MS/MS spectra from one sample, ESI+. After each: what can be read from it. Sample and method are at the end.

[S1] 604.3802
87.044, 352 <C4H7O2+>
121.064, 167 <C8H9O+>
163.074, 130 <C10H11O2+>
177.126, 999 <C12H17O+ (piece *Cc1cc(C)c(O)c(C(C)(C)C)c1)>
207.100, 641 <C12H15O3+>
219.136, 78 <C14H19O2+ (piece *C(=O)CCc1cc(C)c(O)c(C(C)(C)C)c1)>
263.162, 725 <C16H23O3+ (piece *CCOC(=O)CCc1cc(C)c(O)c(C(C)(C)C)c1)>
475.229, 39
ID: [M+NH4]+ of C34H50O8, probably Cc1cc(CCC(=O)OCCOCCOCCOC(=O)CCc2cc(C)c(O)c(C(C)(C)C)c2)cc(C(C)(C)C)c1O. Likely class: Benzene and substituted derivatives. RT 6.9 min.
Ranked candidates for C34H50O8 [M+NH4]+: Cc1cc(CCC(=O)OCCOCCOCCOC(=O)CCc2cc(C)c(O)c(C(C)(C)C)c2)cc(C(C)(C)C)c1O: 85%; other: 15%

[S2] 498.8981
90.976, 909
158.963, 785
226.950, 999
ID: Likely salt cluster ion: C7H3O10F6Na6+. RT 6.9 min.

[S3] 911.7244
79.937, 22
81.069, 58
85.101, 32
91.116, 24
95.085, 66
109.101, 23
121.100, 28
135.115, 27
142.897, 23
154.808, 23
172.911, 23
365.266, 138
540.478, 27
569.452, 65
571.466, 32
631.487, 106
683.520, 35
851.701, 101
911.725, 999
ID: Mass differences fit C2H4O2 to 851.701. RT 7.0 min.

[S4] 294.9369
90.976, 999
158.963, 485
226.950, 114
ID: Likely inorganic or metal-containing ion. RT 6.9 min.

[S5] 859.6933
81.070, 25 <C6H9+>
95.085, 67 <C7H11+>
109.101, 70 <C8H13+>
176.991, 24
211.205, 24
255.848, 28
365.264, 120 <C20H38NaO4+>
372.169, 25
477.022, 24
495.437, 29
538.455, 26
571.464, 47 <C35H64NaO4+>
613.714, 29
631.485, 130 <C37H68NaO6+>
661.814, 27
685.560, 27
799.668, 164
859.694, 999 <precursor>
ID: Likely formula C51H96O8 ([M+Na]+, ion C51H96NaO8+). Likely class: Glycerolipids. RT 6.8 min.
Ranked candidates for C51H96O8 [M+Na]+: CCCCCCCCCCCCCC(=O)OCC(COC(=O)CCCCCCCC(CCCCCCCCC)OC(C)=O)OC(=O)CCCCCCCCCCCCC (in silico): 17%; CCCCCCCCCCCCCC(=O)OCC(COC(=O)CCCCCCCCC(CCCCCCCC)OC(C)=O)OC(=O)CCCCCCCCCCCCC (in silico): 4%; CCCCCCCCCCCCCC(=O)OCC(COC(=O)CCCCCCCCCCC(CCCCCC)OC(C)=O)OC(=O)CCCCCCCCCCCCC (in silico): 3%; other: 76%

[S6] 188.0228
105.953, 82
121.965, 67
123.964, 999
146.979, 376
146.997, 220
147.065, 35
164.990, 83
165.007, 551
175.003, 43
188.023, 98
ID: Likely iron adduct ion: FeC5H12N2O2+. RT 6.9 min.

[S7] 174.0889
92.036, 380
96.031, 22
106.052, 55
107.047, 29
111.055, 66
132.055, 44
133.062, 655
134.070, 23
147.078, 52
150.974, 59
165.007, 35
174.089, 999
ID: Unassigned. RT 6.9 min.

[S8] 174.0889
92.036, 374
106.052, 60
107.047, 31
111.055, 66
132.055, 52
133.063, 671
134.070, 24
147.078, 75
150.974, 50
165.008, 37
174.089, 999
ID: Mass differences fit HCN to 147.078. RT 7.0 min.

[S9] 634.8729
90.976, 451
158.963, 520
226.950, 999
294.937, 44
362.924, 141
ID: Likely inorganic or metal-containing ion. RT 6.9 min.

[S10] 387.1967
83.085, 37 <C6H11+>
87.044, 16
91.864, 15
123.115, 15
185.153, 67 <C11H21O2+>
207.101, 15
215.050, 15
297.165, 53 <C14H26NaO5+ loss of C3H6O3>
327.176, 473 <C15H28NaO6+ loss of C2H4O2>
327.215, 18
357.186, 172 <C16H30NaO7+ loss of CH2O>
387.196, 999 <precursor>
ID: Best ion formula, uncertain: C17H32NaO8+. RT 6.9 min.

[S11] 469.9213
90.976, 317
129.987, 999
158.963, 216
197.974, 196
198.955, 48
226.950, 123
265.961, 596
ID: Likely inorganic or metal-containing ion. RT 6.9 min.

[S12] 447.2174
81.909, 12
83.085, 39 <C6H11+>
90.976, 16
103.038, 21 <C4H7O3+>
128.952, 19
175.033, 19
185.152, 62 <C11H21O2+>
206.034, 13
215.052, 40 <C7H12NaO6+>
245.062, 55 <C8H14NaO7+>
275.071, 30 <C9H16NaO8+>
297.164, 23 <C14H26NaO5+>
327.176, 310 <C15H28NaO6+>
357.186, 77 <C16H30NaO7+ loss of C3H6O3>
387.196, 162 <C17H32NaO8+ loss of C2H4O2>
417.207, 266 <C18H34NaO9+ loss of CH2O>
447.217, 999 <precursor>
ID: Best ion formula, uncertain: C19H36NaO10+. Another ion of the same compound would help confirm this. RT 6.9 min.

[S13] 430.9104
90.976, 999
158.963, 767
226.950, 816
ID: Likely salt cluster ion: C6H6O12Na7+. RT 6.9 min.

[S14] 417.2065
83.085, 44 <C6H11+>
99.080, 11
123.116, 12
155.142, 15 <C10H19O+>
174.995, 11
185.041, 15 <C6H10NaO5+>
185.153, 56 <C11H21O2+>
213.010, 23
215.051, 33 <C7H12NaO6+>
239.087, 11
245.060, 21
297.165, 28 <C14H26NaO5+>
327.176, 359 <C15H28NaO6+ loss of C3H6O3>
327.215, 14
357.186, 91 <C16H30NaO7+ loss of C2H4O2>
387.196, 203 <C17H32NaO8+ loss of CH2O>
417.207, 999 <precursor>
ID: Likely formula C18H34O9 ([M+Na]+, ion C18H34NaO9+). Another ion of the same compound would help confirm this. RT 6.9 min.

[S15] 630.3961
87.044, 266 <C4H7O2+>
90.976, 69
121.064, 226 <C8H9O+>
158.963, 55
162.939, 62
177.126, 928 <C12H17O+>
201.043, 51
207.100, 999 <C12H15O3+>
263.163, 912 <C16H23O3+>
459.904, 53
568.102, 53
ID: Best ion formula, uncertain: C36H56NO8+. RT 6.9 min.

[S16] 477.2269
83.085, 23 <C6H11+>
89.060, 21 <C4H9O2+>
90.967, 15
91.865, 23
103.038, 36 <C4H7O3+>
123.041, 24 <C5H8NaO2+>
125.131, 18 <C9H17+>
137.056, 24 <C6H10NaO2+>
155.173, 18
185.041, 21 <C6H10NaO5+>
185.152, 39 <C11H21O2+>
215.051, 54 <C7H12NaO6+>
218.028, 18
245.061, 64 <C8H14NaO7+>
275.072, 32 <C9H16NaO8+>
297.166, 41 <C14H26NaO5+>
305.083, 22 <C10H18NaO9+>
327.176, 260 <C15H28NaO6+>
357.186, 66 <C16H30NaO7+>
387.194, 107 <C17H32NaO8+ loss of C3H6O3>
417.206, 181 <C18H34NaO9+ loss of C2H4O2>
447.218, 260 <C19H36NaO10+ loss of CH2O>
477.227, 999 <precursor>
ID: Best ion formula, uncertain: C20H38NaO11+. RT 6.9 min.

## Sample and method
Instrument: Q Exactive
Sample metadata: run type: blank
Study: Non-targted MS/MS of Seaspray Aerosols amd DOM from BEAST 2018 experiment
